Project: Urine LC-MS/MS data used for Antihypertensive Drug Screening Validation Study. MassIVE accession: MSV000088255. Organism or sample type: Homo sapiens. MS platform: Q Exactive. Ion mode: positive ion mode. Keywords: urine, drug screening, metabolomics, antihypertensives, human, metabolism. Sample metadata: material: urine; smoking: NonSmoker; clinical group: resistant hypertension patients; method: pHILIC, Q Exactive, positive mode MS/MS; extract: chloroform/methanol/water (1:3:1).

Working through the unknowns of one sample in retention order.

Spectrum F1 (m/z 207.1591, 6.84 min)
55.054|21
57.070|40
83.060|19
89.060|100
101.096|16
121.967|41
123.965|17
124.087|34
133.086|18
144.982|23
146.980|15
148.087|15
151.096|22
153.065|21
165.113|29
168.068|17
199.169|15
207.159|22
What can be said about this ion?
Low-mass fragments fit 165.113 C8H13N4+, 148.087 C8H10N3+, 133.086 C6H13O3+, 124.087 C6H10N3+, 101.096 C6H13O+, 89.060 C4H9O2+, 83.060 C4H7N2+, 57.070 C4H9+. Formula: undetermined. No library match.

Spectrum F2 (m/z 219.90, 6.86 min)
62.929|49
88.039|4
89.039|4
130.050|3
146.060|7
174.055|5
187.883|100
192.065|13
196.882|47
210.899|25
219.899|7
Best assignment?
Likely inorganic or metal-containing ion. A better scan would help confirm this. Estimated probability 0.78.

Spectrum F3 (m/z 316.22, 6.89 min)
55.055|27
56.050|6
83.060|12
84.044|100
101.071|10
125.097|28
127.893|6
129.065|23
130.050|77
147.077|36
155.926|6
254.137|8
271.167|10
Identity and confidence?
Low-mass fragments fit 101.071 C4H9N2O+, 84.044 C4H6NO+, 83.060 C4H7N2+, 56.050 C3H6N+, 55.055 C4H7+. Formula: undetermined. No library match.

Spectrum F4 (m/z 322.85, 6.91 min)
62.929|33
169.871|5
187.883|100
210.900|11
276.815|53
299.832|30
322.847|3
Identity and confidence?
Likely inorganic or metal-containing ion. Estimated probability 0.80.

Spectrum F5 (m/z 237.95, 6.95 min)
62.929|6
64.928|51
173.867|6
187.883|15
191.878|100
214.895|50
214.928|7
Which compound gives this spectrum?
Likely inorganic or metal-containing ion. Estimated probability 0.80.

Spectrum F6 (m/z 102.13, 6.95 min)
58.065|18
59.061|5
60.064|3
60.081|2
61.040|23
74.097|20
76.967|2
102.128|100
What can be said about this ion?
Low-mass fragments fit 58.065 C3H8N+. Formula: undetermined. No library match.

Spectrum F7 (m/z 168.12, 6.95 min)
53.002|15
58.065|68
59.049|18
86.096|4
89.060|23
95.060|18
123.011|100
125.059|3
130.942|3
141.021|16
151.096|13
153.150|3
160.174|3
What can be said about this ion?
Formula: undetermined. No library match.

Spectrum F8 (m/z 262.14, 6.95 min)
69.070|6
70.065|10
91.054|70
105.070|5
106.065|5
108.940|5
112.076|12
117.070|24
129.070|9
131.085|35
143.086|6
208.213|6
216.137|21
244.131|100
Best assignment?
Low-mass fragments fit 112.076 C6H10NO+, 106.065 C7H8N+, 105.070 C8H9+, 91.054 C7H7+, 70.065 C4H8N+, 69.070 C5H9+. Formula: undetermined. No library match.
